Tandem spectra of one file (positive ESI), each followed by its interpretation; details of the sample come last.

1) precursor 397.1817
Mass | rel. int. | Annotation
121.0605 | 42 | C6H10NaO+
122.0942 | 18 | 
123.0388 | 38 | 
137.0569 | 36 | C6H10NaO2+
138.0596 | 17 | 
145.0996 | 17 | C11H13+
163.0706 | 15 | 
164.0820 | 15 | C10H12O2+•
179.0718 | 27 | 
179.1021 | 49 | C9H16NaO2+
181.0874 | 16 | 
183.0632 | 20 | C9H11O4+
193.0821 | 29 | C9H14NaO3+
195.0981 | 26 | C9H16NaO3+
196.0991 | 15 | 
197.0746 | 20 | 
205.0836 | 20 | C12H13O3+ (C6H17NaO5 lost)
207.0979 | 52 | C10H16NaO3+ (C8H14O5 lost)
209.0775 | 100 | C9H14NaO4+ (C9H16O4 lost)
211.0909 | 22 | 
221.1102 | 21 | 
223.0910 | 66 | 
225.0723 | 16 | C9H14NaO5+ (C9H16O3 lost)
237.1076 | 59 | C11H18NaO4+ (C7H12O4 lost)
251.0916 | 23 | 
253.1392 | 19 | C12H22NaO4+ (C6H8O4 lost)
255.1167 | 20 | 
265.1036 | 27 | C12H18NaO5+ (C6H12O3 lost)
267.1188 | 66 | C12H20NaO5+ (C6H10O3 lost)
269.1389 | 18 | 
281.1348 | 23 | 
325.1634 | 20 | C17H25O6+ (CH5NaO2 lost)
335.1865 | 22 | 
337.1585 | 21 | C16H26NaO6+ (C2H4O2 lost)
395.2024 | 33 | 
397.1795 | 56 | C18H30NaO8+ (precursor)
Result: C18H30NaO8+; most likely C18H30O8 as [M+Na]+. No structure assigned. A better scan would help confirm this. Confidence 0.84. tR 7.8 min.

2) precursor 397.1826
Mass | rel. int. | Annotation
80.0233 | 13 | 
121.0610 | 19 | C6H10NaO+
123.0398 | 33 | 
137.0556 | 15 | C6H10NaO2+
151.0712 | 13 | C7H12NaO2+
163.0718 | 24 | C8H12NaO2+
179.0659 | 28 | C8H12NaO3+
179.1034 | 21 | C9H16NaO2+
181.0453 | 16 | C7H10NaO4+
181.0812 | 22 | C8H14NaO3+
191.0680 | 21 | C11H11O3+
193.0831 | 28 | C9H14NaO3+
195.0970 | 24 | C9H16NaO3+
207.1001 | 36 | C12H15O3+ (C6H15NaO5 lost)
209.0768 | 100 | C9H14NaO4+ (C9H16O4 lost)
221.1114 | 24 | 
223.0926 | 39 | C10H16NaO4+ (C8H14O4 lost)
225.0704 | 15 | C9H14NaO5+ (C9H16O3 lost)
225.1034 | 14 | 
235.0937 | 16 | C11H16NaO4+ (C7H14O4 lost)
235.1276 | 21 | C12H20NaO3+ (C6H10O5 lost)
237.1093 | 53 | 
251.0897 | 24 | 
251.1257 | 15 | C14H19O4+ (C4H11NaO4 lost)
253.1078 | 16 | 
253.1377 | 23 | C12H22NaO4+ (C6H8O4 lost)
255.1182 | 18 | C11H20NaO5+ (C7H10O3 lost)
263.1624 | 17 | C16H23O3+ (C2H7NaO5 lost)
267.1212 | 37 | C14H19O5+ (C4H11NaO3 lost)
291.1628 | 21 | 
307.1509 | 14 | 
323.1463 | 17 | 
335.1798 | 14 | C17H28NaO5+ (CH2O3 lost)
394.3421 | 15 | 
395.1682 | 20 | 
395.2043 | 35 | 
Result: C18H30NaO8+; most likely C18H30O8 as [M+Na]+. No structure assigned. A better scan would help confirm this. Confidence 0.84. tR 7.9 min.

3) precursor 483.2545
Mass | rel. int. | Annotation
121.0612 | 22 | C6H10NaO+
122.0944 | 19 | 
123.0399 | 100 | 
137.0569 | 33 | C6H10NaO2+
139.0726 | 19 | C6H12NaO2+
163.0725 | 29 | C8H12NaO2+
165.0879 | 16 | C8H14NaO2+
177.0856 | 16 | 
179.0638 | 14 | 
179.1047 | 21 | C11H15O2+
181.0831 | 47 | C8H14NaO3+
183.0605 | 16 | C7H12NaO4+
193.0835 | 30 | C11H13O3+
195.1005 | 33 | C11H15O3+
197.0763 | 29 | C8H14NaO4+
207.0992 | 19 | C12H15O3+
209.0792 | 52 | C11H13O4+
221.1120 | 20 | C11H18NaO3+
223.0937 | 39 | 
235.1287 | 22 | C12H20NaO3+
237.1088 | 34 | C11H18NaO4+
251.1237 | 38 | C12H20NaO4+
253.1043 | 21 | 
255.1172 | 27 | C11H20NaO5+
267.1218 | 19 | C14H19O5+
277.1400 | 27 | C14H22NaO4+
281.0999 | 15 | 
281.1360 | 18 | C15H21O5+
291.1511 | 21 | 
293.1389 | 18 | 
295.1507 | 35 | 
353.1904 | 17 | C17H30NaO6+ (C6H10O3 lost)
421.2212 | 21 | 
481.2388 | 17 | 
481.2793 | 23 | 
483.2513 | 30 | C23H40NaO9+ (precursor)
Result: Best ion formula, uncertain: C23H40NaO9+. A better scan would help confirm this. Confidence 0.71. tR 7.9 min.

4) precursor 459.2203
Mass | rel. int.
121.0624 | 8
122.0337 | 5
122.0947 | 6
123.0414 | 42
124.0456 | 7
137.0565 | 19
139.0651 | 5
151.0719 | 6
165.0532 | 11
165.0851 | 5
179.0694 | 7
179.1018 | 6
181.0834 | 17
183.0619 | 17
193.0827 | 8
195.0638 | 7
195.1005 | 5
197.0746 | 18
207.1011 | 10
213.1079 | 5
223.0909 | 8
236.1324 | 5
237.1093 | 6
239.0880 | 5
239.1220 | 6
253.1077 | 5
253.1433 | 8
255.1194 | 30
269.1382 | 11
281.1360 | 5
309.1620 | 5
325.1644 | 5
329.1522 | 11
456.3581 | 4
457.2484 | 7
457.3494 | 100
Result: Reads as magnesium adduct ion (MgC16H38N3O8Cl+). Confidence 0.85. tR 7.9 min.

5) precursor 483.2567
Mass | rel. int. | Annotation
121.0622 | 28 | C6H10NaO+
122.0950 | 29 | 
123.0409 | 100 | 
137.0579 | 42 | C8H9O2+
138.0629 | 34 | 
163.0705 | 28 | 
177.0900 | 26 | C11H13O2+
179.0684 | 58 | C10H11O3+
179.1034 | 24 | C9H16NaO2+
181.0798 | 38 | 
183.0621 | 26 | C7H12NaO4+
193.0865 | 27 | 
195.0590 | 25 | 
195.0963 | 37 | 
197.0775 | 24 | C8H14NaO4+
209.0784 | 39 | C11H13O4+
221.1155 | 35 | C13H17O3+
223.0957 | 57 | C12H15O4+
235.1309 | 29 | C14H19O3+
237.1104 | 72 | C13H17O4+
239.0860 | 30 | C10H16NaO5+
251.1250 | 40 | 
253.1039 | 40 | 
253.1406 | 34 | 
255.1205 | 48 | C13H19O5+
267.1180 | 32 | C12H20NaO5+
277.1423 | 33 | 
279.1184 | 25 | C13H20NaO5+
281.1405 | 24 | 
283.1185 | 25 | 
295.1518 | 50 | C16H23O5+ (C7H17NaO4 lost)
351.1735 | 27 | C17H28NaO6+ (C6H12O3 lost)
353.1916 | 30 | 
481.2364 | 26 | 
481.2740 | 24 | 
483.2575 | 47 | C23H40NaO9+ (precursor)
Result: Best ion formula, uncertain: C23H40NaO9+. A better scan would help confirm this. Confidence 0.68. tR 7.9 min.

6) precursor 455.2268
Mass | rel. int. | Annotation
121.0597 | 20 | 
123.0412 | 100 | 
125.0192 | 14 | C4H6NaO3+
137.0558 | 33 | C6H10NaO2+
163.0725 | 29 | C8H12NaO2+
165.0523 | 22 | 
166.0952 | 12 | 
177.0883 | 14 | C9H14NaO2+
179.0683 | 18 | C10H11O3+
181.0830 | 34 | C8H14NaO3+
183.0615 | 19 | C7H12NaO4+
191.0667 | 12 | C9H12NaO3+
193.0831 | 37 | C9H14NaO3+
193.1181 | 14 | C10H18NaO2+
195.0986 | 25 | C9H16NaO3+
197.0776 | 29 | C8H14NaO4+
207.1016 | 30 | 
209.0783 | 67 | 
223.0903 | 27 | 
235.1323 | 27 | C14H19O3+
237.1095 | 31 | 
249.1080 | 17 | C12H18NaO4+
251.0868 | 12 | C11H16NaO5+
251.1253 | 29 | C14H19O4+
253.0996 | 15 | 
255.1251 | 15 | 
267.1208 | 41 | C14H19O5+ (C7H17NaO4 lost)
268.1211 | 14 | 
269.1343 | 20 | C12H22NaO5+ (C9H14O4 lost)
281.1345 | 13 | 
293.1315 | 12 | 
295.1523 | 34 | C16H23O5+ (C5H13NaO4 lost)
323.1513 | 18 | 
325.1609 | 35 | 
453.2109 | 13 | 
453.2474 | 26 | 
Result: C21H36NaO9+; most likely C21H36O9 as [M+Na]+. No structure assigned. Confidence 0.88. tR 7.9 min.

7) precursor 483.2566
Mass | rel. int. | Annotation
121.0617 | 53 | C6H10NaO+
122.0960 | 40 | 
123.0415 | 100 | 
137.0569 | 71 | C6H10NaO2+
165.0499 | 30 | 
177.0869 | 20 | C9H14NaO2+
179.0680 | 30 | C10H11O3+
179.1036 | 24 | C9H16NaO2+
181.0813 | 56 | C8H14NaO3+
183.0679 | 20 | 
193.0852 | 34 | C11H13O3+
195.1004 | 61 | C11H15O3+
197.0785 | 50 | C10H13O4+
209.0776 | 88 | C9H14NaO4+
221.1138 | 48 | C11H18NaO3+
223.0951 | 48 | C12H15O4+
235.0991 | 19 | 
235.1323 | 25 | C14H19O3+
237.1088 | 83 | C11H18NaO4+
249.1107 | 24 | C14H17O4+
251.1275 | 29 | C14H19O4+
253.1433 | 25 | C14H21O4+
255.1184 | 24 | C11H20NaO5+
263.1289 | 23 | 
265.1042 | 24 | 
277.1426 | 23 | 
293.1340 | 28 | C14H22NaO5+ (C9H18O4 lost)
295.1512 | 61 | 
309.1651 | 24 | C15H26NaO5+ (C8H14O4 lost)
311.1473 | 21 | C16H23O6+ (C7H17NaO3 lost)
325.1638 | 25 | C17H25O6+ (C6H15NaO3 lost)
351.1802 | 40 | 
353.1903 | 31 | C17H30NaO6+ (C6H10O3 lost)
481.2459 | 37 | 
481.2849 | 24 | 
483.2623 | 40 | 
Result: Best ion formula, uncertain: C23H40NaO9+. A better scan would help confirm this. Confidence 0.66. tR 8.0 min.

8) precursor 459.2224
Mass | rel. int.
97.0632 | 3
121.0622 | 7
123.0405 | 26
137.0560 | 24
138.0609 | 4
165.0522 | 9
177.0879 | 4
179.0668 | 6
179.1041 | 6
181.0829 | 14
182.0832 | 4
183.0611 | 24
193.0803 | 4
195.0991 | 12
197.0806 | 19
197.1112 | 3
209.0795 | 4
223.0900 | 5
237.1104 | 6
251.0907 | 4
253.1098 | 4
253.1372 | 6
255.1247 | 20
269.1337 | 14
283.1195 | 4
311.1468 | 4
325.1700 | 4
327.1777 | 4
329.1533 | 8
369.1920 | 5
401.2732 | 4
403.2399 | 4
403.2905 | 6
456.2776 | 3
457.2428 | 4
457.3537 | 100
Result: Reads as magnesium adduct ion (MgC16H38N3O8Cl+). Confidence 0.85. tR 8.0 min.

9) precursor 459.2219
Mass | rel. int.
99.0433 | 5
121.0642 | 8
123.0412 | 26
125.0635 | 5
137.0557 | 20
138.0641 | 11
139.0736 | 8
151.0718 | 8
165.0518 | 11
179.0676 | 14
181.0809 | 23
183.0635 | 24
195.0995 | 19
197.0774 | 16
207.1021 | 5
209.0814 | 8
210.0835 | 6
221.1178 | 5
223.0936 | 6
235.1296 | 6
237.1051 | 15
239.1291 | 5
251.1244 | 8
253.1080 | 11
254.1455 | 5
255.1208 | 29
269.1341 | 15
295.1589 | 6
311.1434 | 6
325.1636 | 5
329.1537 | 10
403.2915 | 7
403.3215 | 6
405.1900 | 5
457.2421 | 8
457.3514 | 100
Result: Reads as magnesium adduct ion (MgC16H38N3O8Cl+). Confidence 0.85. tR 8.0 min.

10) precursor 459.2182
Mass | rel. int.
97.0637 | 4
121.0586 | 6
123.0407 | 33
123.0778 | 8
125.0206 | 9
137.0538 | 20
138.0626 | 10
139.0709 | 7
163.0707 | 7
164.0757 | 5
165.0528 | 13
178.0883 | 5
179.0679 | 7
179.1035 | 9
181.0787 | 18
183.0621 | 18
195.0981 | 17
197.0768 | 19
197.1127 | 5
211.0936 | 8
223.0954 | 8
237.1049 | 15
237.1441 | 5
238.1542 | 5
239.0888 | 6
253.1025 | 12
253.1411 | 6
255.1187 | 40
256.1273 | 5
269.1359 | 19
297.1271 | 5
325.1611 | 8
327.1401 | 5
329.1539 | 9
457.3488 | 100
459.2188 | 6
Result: Reads as magnesium adduct ion (MgC16H38N3O8Cl+). Confidence 0.85. tR 8.0 min.

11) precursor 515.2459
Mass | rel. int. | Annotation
121.0614 | 33 | C6H10NaO+
123.0392 | 100 | 
124.0464 | 30 | 
137.0555 | 56 | C6H10NaO2+
138.0628 | 25 | 
139.0713 | 31 | C6H12NaO2+
165.0514 | 37 | C7H10NaO3+
177.0876 | 35 | C9H14NaO2+
179.0674 | 32 | C8H12NaO3+
179.1040 | 36 | C9H16NaO2+
181.0809 | 69 | 
183.0611 | 33 | C7H12NaO4+
193.0799 | 30 | 
195.0956 | 56 | 
197.0771 | 61 | C8H14NaO4+
209.0755 | 49 | 
211.0919 | 26 | C9H16NaO4+
223.0935 | 36 | 
235.1353 | 27 | 
237.1090 | 64 | 
249.1450 | 22 | C13H22NaO3+
251.1232 | 40 | C12H20NaO4+
253.1021 | 53 | C11H18NaO5+
253.1393 | 33 | C12H22NaO4+
255.1181 | 43 | C11H20NaO5+
263.1248 | 23 | 
265.1041 | 23 | 
267.1177 | 44 | C12H20NaO5+
271.1153 | 30 | C13H19O6+
279.1567 | 36 | C16H23O4+
323.1427 | 29 | C15H24NaO6+ (C8H16O5 lost)
325.1587 | 35 | C15H26NaO6+ (C8H14O5 lost)
327.1797 | 22 | C17H27O6+ (C6H13NaO5 lost)
383.1972 | 31 | 
385.1839 | 25 | C19H29O8+ (C4H11NaO3 lost)
513.2714 | 34 | 
Result: Best ion formula, uncertain: C23H40NaO11+. A better scan would help confirm this. Confidence 0.71. tR 8.0 min.

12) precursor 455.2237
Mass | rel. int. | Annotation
97.0658 | 18 | 
121.0614 | 48 | C6H10NaO+
123.0395 | 100 | 
124.0457 | 18 | 
137.0535 | 36 | 
137.0964 | 17 | 
163.0717 | 18 | C8H12NaO2+
164.0752 | 21 | 
165.0495 | 29 | 
179.0648 | 29 | 
179.1042 | 35 | C9H16NaO2+
181.0833 | 62 | C8H14NaO3+
183.0630 | 26 | C9H11O4+
193.0828 | 51 | C9H14NaO3+
195.0983 | 30 | C9H16NaO3+
197.0782 | 42 | 
209.0767 | 73 | C9H14NaO4+
210.0820 | 17 | 
221.0783 | 28 | 
223.0922 | 45 | C10H16NaO4+
235.1281 | 18 | C12H20NaO3+
237.1093 | 43 | 
239.0853 | 18 | 
251.1239 | 52 | C12H20NaO4+
253.1402 | 18 | 
255.1157 | 22 | 
265.1387 | 28 | C13H22NaO4+ (C8H14O5 lost)
267.1173 | 63 | C12H20NaO5+ (C9H16O4 lost)
281.1360 | 19 | C15H21O5+ (C6H15NaO4 lost)
295.1520 | 22 | C16H23O5+ (C5H13NaO4 lost)
311.1435 | 17 | C14H24NaO6+ (C7H12O3 lost)
323.1432 | 17 | C15H24NaO6+ (C6H12O3 lost)
325.1591 | 40 | C15H26NaO6+ (C6H10O3 lost)
329.1515 | 17 | 
453.2521 | 20 | 
455.2216 | 21 | C21H36NaO9+ (precursor)
Result: C21H36NaO9+; most likely C21H36O9 as [M+Na]+. No structure assigned. Confidence 0.88. tR 8.0 min.

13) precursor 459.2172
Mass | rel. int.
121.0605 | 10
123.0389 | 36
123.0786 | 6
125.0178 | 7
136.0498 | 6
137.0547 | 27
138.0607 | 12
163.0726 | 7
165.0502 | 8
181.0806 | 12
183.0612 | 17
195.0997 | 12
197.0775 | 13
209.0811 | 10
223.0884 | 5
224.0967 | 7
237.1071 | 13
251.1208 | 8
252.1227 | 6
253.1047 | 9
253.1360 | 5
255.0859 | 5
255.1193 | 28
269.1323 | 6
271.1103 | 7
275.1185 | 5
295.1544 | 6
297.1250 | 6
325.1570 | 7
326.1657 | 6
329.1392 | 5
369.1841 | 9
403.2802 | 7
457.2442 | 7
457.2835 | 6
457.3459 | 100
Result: Reads as magnesium adduct ion (MgC16H38N3O8Cl+). Confidence 0.85. tR 8.1 min.

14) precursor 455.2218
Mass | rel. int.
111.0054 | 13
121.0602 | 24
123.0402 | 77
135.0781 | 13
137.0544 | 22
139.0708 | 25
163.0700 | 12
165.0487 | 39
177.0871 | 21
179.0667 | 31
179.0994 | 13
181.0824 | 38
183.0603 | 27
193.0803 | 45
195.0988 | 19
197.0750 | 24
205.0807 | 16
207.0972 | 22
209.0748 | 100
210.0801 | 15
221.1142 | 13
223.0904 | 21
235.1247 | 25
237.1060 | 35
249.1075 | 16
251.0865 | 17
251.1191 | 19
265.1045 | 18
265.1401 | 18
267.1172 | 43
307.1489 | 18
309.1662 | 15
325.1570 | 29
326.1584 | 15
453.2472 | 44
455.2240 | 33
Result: Best ion formula, uncertain: C21H36NaO9+. A better scan would help confirm this. tR 8.1 min.

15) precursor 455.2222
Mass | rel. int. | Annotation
121.0587 | 33 | 
123.0398 | 80 | 
137.0554 | 40 | C6H10NaO2+
139.0695 | 16 | 
151.0737 | 15 | C9H11O2+
163.0696 | 35 | 
165.0467 | 16 | 
179.0645 | 27 | 
179.1025 | 32 | C9H16NaO2+
181.0431 | 16 | 
181.0839 | 29 | C10H13O3+
183.0626 | 16 | C7H12NaO4+
191.0635 | 21 | 
193.0795 | 39 | 
195.0989 | 48 | C9H16NaO3+
197.0770 | 30 | C8H14NaO4+
209.0764 | 100 | C9H14NaO4+
221.0758 | 17 | C10H14NaO4+
223.0901 | 32 | 
235.1262 | 20 | 
237.1082 | 52 | C11H18NaO4+
239.0855 | 19 | 
251.1214 | 21 | 
253.1035 | 15 | C11H18NaO5+
255.1189 | 34 | C11H20NaO5+
265.1025 | 20 | C12H18NaO5+ (C9H18O4 lost)
265.1447 | 18 | 
267.1203 | 36 | C14H19O5+ (C7H17NaO4 lost)
269.1338 | 15 | C12H22NaO5+ (C9H14O4 lost)
323.1426 | 18 | C15H24NaO6+ (C6H12O3 lost)
325.1595 | 20 | C15H26NaO6+ (C6H10O3 lost)
326.1611 | 17 | 
452.4200 | 21 | 
453.1990 | 22 | 
453.2412 | 33 | 
455.2269 | 40 | C21H36NaO9+ (precursor)
Result: C21H36NaO9+; most likely C21H36O9 as [M+Na]+. No structure assigned. A better scan would help confirm this. Confidence 0.75. tR 8.1 min.

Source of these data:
Organism or sample type: Talaromyces pinophilus
Instrument: impact HD
Preparation in this study: Fungi grown on Cheerios-based solid medium, extracted, and analysed by LC-MS/MS on a Bruker impact HD QTOF.
Sample: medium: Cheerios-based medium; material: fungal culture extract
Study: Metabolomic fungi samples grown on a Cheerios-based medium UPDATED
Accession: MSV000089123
